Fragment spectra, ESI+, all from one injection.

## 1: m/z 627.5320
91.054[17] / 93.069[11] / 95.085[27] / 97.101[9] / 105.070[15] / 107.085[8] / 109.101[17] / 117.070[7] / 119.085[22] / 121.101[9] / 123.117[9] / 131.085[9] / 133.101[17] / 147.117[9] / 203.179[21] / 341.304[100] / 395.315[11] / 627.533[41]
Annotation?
Tentative composition C41H71O4+. Observed at 16.4 min.
Peak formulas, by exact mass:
  91.054: C7H7+
  93.069: C7H9+
  95.085: C7H11+
  97.101: C7H13+
  105.070: C8H9+
  107.085: C8H11+
  109.101: C8H13+
  117.070: C9H9+
  119.085: C9H11+
  121.101: C9H13+
  123.117: C9H15+
  131.085: C10H11+
  133.101: C10H13+
  147.117: C11H15+
  203.179: C15H23+
  341.304: C21H41O3+
  395.315: C24H43O4+
  627.533: C41H71O4+ (precursor)

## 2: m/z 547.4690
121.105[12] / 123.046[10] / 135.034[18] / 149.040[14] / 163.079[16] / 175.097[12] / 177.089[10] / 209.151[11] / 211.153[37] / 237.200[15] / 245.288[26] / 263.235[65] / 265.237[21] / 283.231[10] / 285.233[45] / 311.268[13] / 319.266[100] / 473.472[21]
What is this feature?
Composition C35H63O4+; not identified further. A better scan would help confirm this. Observed at 27.1 min.

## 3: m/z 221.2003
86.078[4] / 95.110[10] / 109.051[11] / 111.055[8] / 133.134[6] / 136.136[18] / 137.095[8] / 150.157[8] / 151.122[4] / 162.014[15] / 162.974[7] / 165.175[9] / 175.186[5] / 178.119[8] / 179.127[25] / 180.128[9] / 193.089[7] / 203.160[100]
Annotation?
Unassigned. Observed at 28.7 min.

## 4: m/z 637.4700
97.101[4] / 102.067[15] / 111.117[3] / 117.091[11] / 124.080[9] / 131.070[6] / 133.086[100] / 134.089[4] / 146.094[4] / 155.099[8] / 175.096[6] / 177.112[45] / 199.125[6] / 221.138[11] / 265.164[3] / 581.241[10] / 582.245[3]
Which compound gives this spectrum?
By mass alone: 133.086 C6H13O3+, 131.070 C6H11O3+, 117.091 C6H13O2+. Observed at 10.1 min.

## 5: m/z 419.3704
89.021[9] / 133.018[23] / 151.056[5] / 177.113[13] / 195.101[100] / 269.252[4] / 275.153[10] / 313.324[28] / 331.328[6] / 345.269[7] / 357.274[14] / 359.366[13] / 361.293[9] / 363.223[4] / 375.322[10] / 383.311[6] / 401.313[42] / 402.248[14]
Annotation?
Composition C24H51O5+; not identified further. A better scan would help confirm this. Some main peaks are unassigned, so the spectrum may be mixed. Observed at 11.3 min.

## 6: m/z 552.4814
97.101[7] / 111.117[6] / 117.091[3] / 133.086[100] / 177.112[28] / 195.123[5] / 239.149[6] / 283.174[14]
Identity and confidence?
Tentatively CCCCCCCCCCCCCCCCCCOCCOCCOCCOCCOCCOCCO or a related isomer (C30H62O7, [M+NH4]+). Likely class: Organooxygen compounds. Observed at 12.8 min.
Peak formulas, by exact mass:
  97.101: C7H13+
  111.117: C8H15+
  195.123: C8H19O5+
  239.149: C10H23O6+
  283.174: C12H27O7+
Chance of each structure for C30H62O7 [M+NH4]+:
  56% CCCCCCCCCCCCCCCCCCOCCOCCOCCOCCOCCOCCO
  44% something else

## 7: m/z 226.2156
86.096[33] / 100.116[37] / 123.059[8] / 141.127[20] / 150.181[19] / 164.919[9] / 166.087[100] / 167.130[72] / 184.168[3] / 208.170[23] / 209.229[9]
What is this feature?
By mass alone: 141.127 C9H17O+, 86.096 C5H12N+. Observed at 30.2 min.

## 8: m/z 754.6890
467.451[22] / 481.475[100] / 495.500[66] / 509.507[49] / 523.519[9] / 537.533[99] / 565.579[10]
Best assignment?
Composition C46H92NO6+; not identified further. A better scan would help confirm this. Observed at 26.6 min.

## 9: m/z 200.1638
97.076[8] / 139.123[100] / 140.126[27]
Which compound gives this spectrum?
By mass alone: 139.123 C8H15N2+. Observed at 31.2 min.

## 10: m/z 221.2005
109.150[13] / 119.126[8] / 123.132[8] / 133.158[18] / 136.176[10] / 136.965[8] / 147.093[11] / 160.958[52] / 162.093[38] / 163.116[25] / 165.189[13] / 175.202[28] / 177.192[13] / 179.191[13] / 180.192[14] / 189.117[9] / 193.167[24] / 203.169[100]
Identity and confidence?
Precursor loses C2H2O to 179.191. Observed at 30.4 min.

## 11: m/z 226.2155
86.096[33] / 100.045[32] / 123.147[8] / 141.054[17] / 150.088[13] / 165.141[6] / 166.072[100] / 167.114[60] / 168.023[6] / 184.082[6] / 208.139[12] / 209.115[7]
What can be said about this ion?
By mass alone: 86.096 C5H12N+. Observed at 33.8 min.

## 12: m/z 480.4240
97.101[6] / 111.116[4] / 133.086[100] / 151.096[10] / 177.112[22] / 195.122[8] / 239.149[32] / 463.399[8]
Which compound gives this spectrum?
Tentatively 2-[2-[2-[2-(2-hexadecoxyethoxy)ethoxy]ethoxy]ethoxy]ethanol, CCCCCCCCCCCCCCCCOCCOCCOCCOCCOCCO or a related isomer (C26H54O6, [M+NH4]+). Likely class: Organooxygen compounds. Observed at 10.9 min.
Peak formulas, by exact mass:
  97.101: C7H13+
  111.116: C8H15+
  151.096: C6H15O4+
  195.122: C8H19O5+
  239.149: C10H23O6+
  463.399: C26H55O6+
Chance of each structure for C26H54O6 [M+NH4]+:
  53% 2-[2-[2-[2-(2-hexadecoxyethoxy)ethoxy]ethoxy]ethoxy]ethanol, CCCCCCCCCCCCCCCCOCCOCCOCCOCCOCCO
  47% something else

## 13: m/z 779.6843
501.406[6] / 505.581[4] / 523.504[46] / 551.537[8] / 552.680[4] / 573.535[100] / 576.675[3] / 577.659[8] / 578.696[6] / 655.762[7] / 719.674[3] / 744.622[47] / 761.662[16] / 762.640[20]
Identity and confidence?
Tentative composition C47H91N2O6+. Another ion of the same compound would help confirm this. Observed at 25.8 min.

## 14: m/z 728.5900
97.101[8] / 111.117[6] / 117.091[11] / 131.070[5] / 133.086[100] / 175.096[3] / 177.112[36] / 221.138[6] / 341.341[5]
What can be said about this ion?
Ranked ion formulas (unconfirmed): C42H83NO6P+ (score 0.18, explains 91%). By mass alone: 133.086 C6H13O3+, 117.091 C6H13O2+, 111.117 C8H15+, 97.101 C7H13+. Observed at 11.8 min.

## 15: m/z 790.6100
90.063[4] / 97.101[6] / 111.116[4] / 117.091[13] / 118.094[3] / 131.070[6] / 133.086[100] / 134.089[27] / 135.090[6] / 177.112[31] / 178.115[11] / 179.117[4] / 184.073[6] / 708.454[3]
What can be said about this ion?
Tentative composition C40H86NO13+. The selected precursor is its M+2 isotope peak. Observed at 9.6 min.

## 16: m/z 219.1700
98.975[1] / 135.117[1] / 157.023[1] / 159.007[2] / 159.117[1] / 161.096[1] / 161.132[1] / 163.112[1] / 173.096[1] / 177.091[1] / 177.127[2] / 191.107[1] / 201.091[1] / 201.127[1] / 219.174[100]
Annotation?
Not annotated. Observed at 12.5 min.

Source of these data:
Study organism: Homo sapiens
Acquired on: LTQ Velos ETD
Method: LC-MS/MS lipidomics positive mode
Title: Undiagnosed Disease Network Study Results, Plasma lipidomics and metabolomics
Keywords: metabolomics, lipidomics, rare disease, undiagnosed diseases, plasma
